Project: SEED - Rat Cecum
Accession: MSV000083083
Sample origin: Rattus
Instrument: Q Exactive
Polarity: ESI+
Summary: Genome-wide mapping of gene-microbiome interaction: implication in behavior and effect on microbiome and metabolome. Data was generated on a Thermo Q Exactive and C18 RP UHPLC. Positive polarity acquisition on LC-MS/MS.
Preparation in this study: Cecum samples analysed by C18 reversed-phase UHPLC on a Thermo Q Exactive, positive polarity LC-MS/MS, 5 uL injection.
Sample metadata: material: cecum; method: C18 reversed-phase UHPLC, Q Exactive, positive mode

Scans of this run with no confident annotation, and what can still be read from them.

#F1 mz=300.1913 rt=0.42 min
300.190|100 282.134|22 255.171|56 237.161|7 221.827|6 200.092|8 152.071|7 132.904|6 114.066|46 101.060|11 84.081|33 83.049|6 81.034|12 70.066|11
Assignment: Losses from the precursor: CH3NO to 255.171. Ranked ion formulas (unconfirmed): C14H26N3O4+, score 0.60. Top candidate: [M+H]+ of C14H25N3O4. Under C14H26N3O4+: peaks explained: 255.171 C13H23N2O3+, 200.092 C9H14NO4+, 152.071 C8H10NO2+, 114.066 C4H8N3O+, 101.060 C5H9O2+, 84.081 C5H10N+, 83.049 C5H7O+, 81.034 C5H5O+, 70.066 C4H8N+.

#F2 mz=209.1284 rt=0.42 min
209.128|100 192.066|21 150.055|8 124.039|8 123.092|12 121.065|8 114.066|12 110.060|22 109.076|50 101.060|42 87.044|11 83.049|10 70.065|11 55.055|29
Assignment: Ion formula probably C11H17N2O2+.
Assigned peaks: 55.055 C4H7+ | 70.065 C4H8N+ | 83.049 C5H7O+ | 87.044 C4H7O2+ | 101.060 C5H9O2+ | 109.076 C6H9N2+ | 110.060 C6H8NO+ loss of C5H9NO | 121.065 C8H9O+ loss of C3H8N2O | 123.092 C7H11N2+ loss of C4H6O2 | 124.039 C6H6NO2+ loss of C5H11N | 150.055 C8H8NO2+ loss of C3H9N | 209.128 C11H17N2O2+ precursor

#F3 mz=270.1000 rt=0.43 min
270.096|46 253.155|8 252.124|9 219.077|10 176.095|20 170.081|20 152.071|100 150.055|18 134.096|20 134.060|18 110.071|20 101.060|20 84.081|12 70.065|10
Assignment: Ranked ion formulas (unconfirmed): C12H17ClN3O2+, score 0.55; C9H20NO6S+, score 0.25; C11H17N3O3P+, score 0.09. Top candidate: [M+H]+ of C12H16ClN3O2. Under C12H17ClN3O2+: main product ions: 152.071 C8H10NO2+, 150.055 C8H8NO2+, 134.096 C9H12N+, 134.060 C8H8NO+, 110.071 C5H8N3+, 101.060 C5H9O2+, 84.081 C5H10N+, 70.065 C4H8N+.

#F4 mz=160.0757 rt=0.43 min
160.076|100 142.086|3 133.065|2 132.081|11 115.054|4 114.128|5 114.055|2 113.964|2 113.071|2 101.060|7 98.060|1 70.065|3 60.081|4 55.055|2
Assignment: C10H10NO+; most likely C10H9NO as [M+H]+. No structure assigned.

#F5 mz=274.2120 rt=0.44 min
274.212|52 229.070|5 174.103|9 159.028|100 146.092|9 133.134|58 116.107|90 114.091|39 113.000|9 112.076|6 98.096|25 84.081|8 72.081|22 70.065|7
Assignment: Ion formula probably C13H28N3O3+.
Assigned peaks: 70.065 C4H8N+ | 72.081 C4H10N+ | 84.081 C5H10N+ | 98.096 C6H12N+ | 112.076 C6H10NO+ | 114.091 C6H12NO+ | 116.107 C6H14NO+ | 133.134 C6H17N2O+ | 146.092 C5H12N3O2+ | 274.212 C13H28N3O3+ precursor

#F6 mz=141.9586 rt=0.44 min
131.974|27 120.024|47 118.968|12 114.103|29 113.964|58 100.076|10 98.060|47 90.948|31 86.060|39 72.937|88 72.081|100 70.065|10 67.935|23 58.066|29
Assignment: Reads as iron adduct ion (FeC3H4NO2+). A better scan would help confirm this.

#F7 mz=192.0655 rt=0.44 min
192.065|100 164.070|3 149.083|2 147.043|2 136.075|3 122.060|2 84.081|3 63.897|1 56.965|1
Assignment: Ion formula probably C10H10NO3+.
Assigned peaks: 122.060 C7H8NO+ loss of C3H2O2 | 136.075 C8H10NO+ loss of C2O2 | 147.043 C9H7O2+ loss of CH3NO | 164.070 C9H10NO2+ loss of CO | 192.065 C10H10NO3+ precursor
Ranked candidates for C10H9NO3 [M+H]+: 4-methyl-3-oxo-1,2-benzoxazine-4-carbaldehyde, CC1(C=O)C(=O)NOc2ccccc21 (0.11) | 6-acetyl-4H-pyrano[2,3-b]pyridin-3-one, CC(=O)c1cnc2c(c1)CC(=O)CO2 (0.09) | 4-amino-5,7-dimethyl-2-benzofuran-1,3-dione, Cc1cc(C)c2c(c1N)C(=O)OC2=O (0.05) | not listed (0.75)

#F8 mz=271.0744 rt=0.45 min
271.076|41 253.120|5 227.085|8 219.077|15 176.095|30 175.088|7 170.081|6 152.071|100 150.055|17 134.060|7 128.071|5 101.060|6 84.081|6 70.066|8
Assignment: Ion formula probably C11H15N2O4S+.
Assigned peaks: 70.066 C4H8N+ | 84.081 C5H10N+ | 101.060 C5H9O2+ | 128.071 C6H10NO2+ | 134.060 C8H8NO+ | 150.055 C8H8NO2+ | 152.071 C8H10NO2+ | 170.081 C8H12NO3+ | 176.095 C10H12N2O+• | 219.077 C11H11N2O3+ loss of H4OS | 227.085 C10H15N2O2S+ loss of CO2 | 271.076 C11H15N2O4S+ precursor
Ranked candidates for C11H14N2O4S [M+H]+: Cc1ncc(CO)c(C2NC(C(=O)O)CS2)c1O (0.33) | not listed (0.67)

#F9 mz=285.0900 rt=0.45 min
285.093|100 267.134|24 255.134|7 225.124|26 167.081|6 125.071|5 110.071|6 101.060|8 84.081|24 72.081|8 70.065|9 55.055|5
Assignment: By mass alone: 167.081 C8H11N2O2+, 125.071 C6H9N2O+, 101.060 C5H9O2+, 84.081 C5H10N+, 72.081 C4H10N+, 70.065 C4H8N+, 55.055 C4H7+. Possible markers: 84.081 (lysine or pipecolate immonium), 70.065 (proline immonium).

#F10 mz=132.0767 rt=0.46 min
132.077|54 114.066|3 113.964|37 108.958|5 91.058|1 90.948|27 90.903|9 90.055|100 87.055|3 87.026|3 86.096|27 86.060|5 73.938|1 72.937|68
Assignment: Likely Creatine, CN(CC(=O)O)C(=N)N (C4H9N3O2, [M+H]+).

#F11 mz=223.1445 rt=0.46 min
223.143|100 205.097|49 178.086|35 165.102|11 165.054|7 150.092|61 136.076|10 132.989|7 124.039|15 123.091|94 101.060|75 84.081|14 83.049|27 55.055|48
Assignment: Ion formula probably C12H19N2O2+. A better scan would help confirm this.
Assigned peaks: 55.055 C4H7+ | 83.049 C5H7O+ | 84.081 C5H10N+ | 101.060 C5H9O2+ | 123.091 C7H11N2+ | 124.039 C6H6NO2+ loss of C6H13N | 136.076 C8H10NO+ loss of C4H9NO | 150.092 C9H12NO+ loss of C3H7NO | 165.102 C9H13N2O+ loss of C3H6O | 178.086 C10H12NO2+ loss of C2H7N | 223.143 C12H19N2O2+ precursor

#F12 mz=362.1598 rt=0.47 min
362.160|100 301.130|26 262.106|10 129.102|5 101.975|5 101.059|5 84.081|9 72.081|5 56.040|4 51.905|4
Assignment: Ranked ion formulas (unconfirmed): C19H24NO6+, score 0.85. Under C19H24NO6+: fragments: 262.106 C14H16NO4+, 101.059 C5H9O2+.

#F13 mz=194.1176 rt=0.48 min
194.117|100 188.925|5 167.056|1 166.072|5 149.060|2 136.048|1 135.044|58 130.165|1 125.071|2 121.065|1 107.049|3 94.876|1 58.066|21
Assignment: [M]+ of C11H16NO2; best candidate, uncertain: (4-carboxyphenyl)methyl-trimethylazanium, C[N+](C)(C)Cc1ccc(C(=O)O)cc1.
Assigned peaks: 58.066 C3H8N+ | 107.049 C7H7O+ loss of C4H9NO | 135.044 C8H7O2+ loss of C3H9N | 194.117 C11H16NO2+ precursor
Ranked candidates for C11H16NO2 [M]+: (4-carboxyphenyl)methyl-trimethylazanium, C[N+](C)(C)Cc1ccc(C(=O)O)cc1 (0.56) | (3-carboxyphenyl)methyl-trimethylazanium, C[N+](C)(C)Cc1cccc(C(=O)O)c1 (0.06) | not listed (0.38)

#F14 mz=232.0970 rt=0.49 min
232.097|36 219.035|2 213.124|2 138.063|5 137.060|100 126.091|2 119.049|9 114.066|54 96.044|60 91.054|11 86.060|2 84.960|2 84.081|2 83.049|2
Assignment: Ion formula probably C13H14NO3+.
Assigned peaks: 91.054 C7H7+ | 96.044 C5H6NO+ | 119.049 C8H7O+ | 137.060 C8H9O2+ loss of C5H5NO | 232.097 C13H14NO3+ precursor
Ranked candidates for C13H14NO3 [M]+: Oc1ccc[n+](CCc2ccc(O)c(O)c2)c1 (in silico) (0.18) | not listed (0.82)

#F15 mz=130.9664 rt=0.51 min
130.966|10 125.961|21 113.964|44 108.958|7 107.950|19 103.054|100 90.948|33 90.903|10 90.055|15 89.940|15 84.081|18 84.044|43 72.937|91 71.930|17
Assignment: Reads as iron adduct ion (FeC2H5NO2+).

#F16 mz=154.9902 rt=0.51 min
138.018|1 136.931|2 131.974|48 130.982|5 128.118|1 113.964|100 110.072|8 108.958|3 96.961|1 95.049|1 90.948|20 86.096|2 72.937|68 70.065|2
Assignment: Reads as inorganic or metal-containing ion.

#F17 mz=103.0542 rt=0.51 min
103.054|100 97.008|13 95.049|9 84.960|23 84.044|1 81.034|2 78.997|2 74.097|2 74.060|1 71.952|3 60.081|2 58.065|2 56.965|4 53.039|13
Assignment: Composition C8H7+; not identified further. A better scan would help confirm this.

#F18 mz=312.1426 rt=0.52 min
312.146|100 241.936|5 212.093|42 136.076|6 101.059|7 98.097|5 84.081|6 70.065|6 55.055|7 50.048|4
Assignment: By mass alone: 136.076 C8H10NO+, 98.097 C6H12N+, 84.081 C5H10N+, 70.065 C4H8N+, 55.055 C4H7+.

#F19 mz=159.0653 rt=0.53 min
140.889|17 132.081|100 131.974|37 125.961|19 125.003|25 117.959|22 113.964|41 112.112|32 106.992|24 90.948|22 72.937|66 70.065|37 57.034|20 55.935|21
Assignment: Reads as inorganic or metal-containing ion. A better scan would help confirm this.

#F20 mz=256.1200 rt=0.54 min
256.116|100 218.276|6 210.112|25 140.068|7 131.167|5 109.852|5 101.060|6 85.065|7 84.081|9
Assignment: By mass alone: 101.060 C5H9O2+, 85.065 C5H9O+, 84.081 C5H10N+. Possible markers: 84.081 (lysine or pipecolate immonium).

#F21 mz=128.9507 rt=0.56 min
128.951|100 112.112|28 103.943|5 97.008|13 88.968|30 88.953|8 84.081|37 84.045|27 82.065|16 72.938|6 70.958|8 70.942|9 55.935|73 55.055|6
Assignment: Reads as inorganic or metal-containing ion.

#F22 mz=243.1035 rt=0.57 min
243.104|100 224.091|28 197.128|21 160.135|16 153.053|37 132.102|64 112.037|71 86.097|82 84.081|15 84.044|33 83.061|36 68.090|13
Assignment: [M+Na]+ of C9H17NO5; a weak lead is pantothenic acid, CC(C)(CO)C(O)C(=O)NCCC(=O)O or something close to it. The selected precursor is its M+1 isotope peak.

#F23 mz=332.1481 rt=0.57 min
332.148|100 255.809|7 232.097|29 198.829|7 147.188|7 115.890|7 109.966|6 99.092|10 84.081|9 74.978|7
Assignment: Ion formula probably C18H22NO5+. A better scan would help confirm this.

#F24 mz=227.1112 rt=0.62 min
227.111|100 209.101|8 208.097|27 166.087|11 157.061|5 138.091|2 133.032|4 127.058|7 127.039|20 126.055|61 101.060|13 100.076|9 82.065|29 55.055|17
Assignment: Composition C11H16NO4+; not identified further. The selected precursor is its M+1 isotope peak.

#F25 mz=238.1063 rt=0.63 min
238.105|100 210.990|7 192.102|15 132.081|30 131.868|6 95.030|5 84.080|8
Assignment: By mass alone: 132.081 C9H10N+, 84.080 C5H10N+. Possible markers: 84.080 (lysine or pipecolate immonium). Ranked ion formulas (unconfirmed): C12H16NO4+, score 0.50.

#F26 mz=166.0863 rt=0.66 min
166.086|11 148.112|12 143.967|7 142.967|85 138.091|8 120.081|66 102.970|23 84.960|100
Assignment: Composition C9H12NO2+; not identified further. Much of the strong signal is not assigned to this ion.

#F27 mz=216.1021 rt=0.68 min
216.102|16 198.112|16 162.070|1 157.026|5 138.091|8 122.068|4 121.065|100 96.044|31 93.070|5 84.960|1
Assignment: C13H14NO2+; most likely C13H13NO2 as [M+H]+. No structure assigned.
Assigned peaks: 93.070 C7H9+ | 96.044 C5H6NO+ | 121.065 C8H9O+ loss of C5H5NO | 216.102 C13H14NO2+ precursor

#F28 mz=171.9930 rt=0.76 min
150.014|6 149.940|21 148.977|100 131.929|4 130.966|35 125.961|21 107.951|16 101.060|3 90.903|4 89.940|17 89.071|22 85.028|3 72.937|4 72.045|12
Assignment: Reads as inorganic or metal-containing ion.

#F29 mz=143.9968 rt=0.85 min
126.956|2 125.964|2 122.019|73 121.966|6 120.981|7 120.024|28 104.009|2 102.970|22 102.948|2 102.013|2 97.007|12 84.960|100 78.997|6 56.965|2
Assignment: Reads as inorganic or metal-containing ion. A better scan would help confirm this.
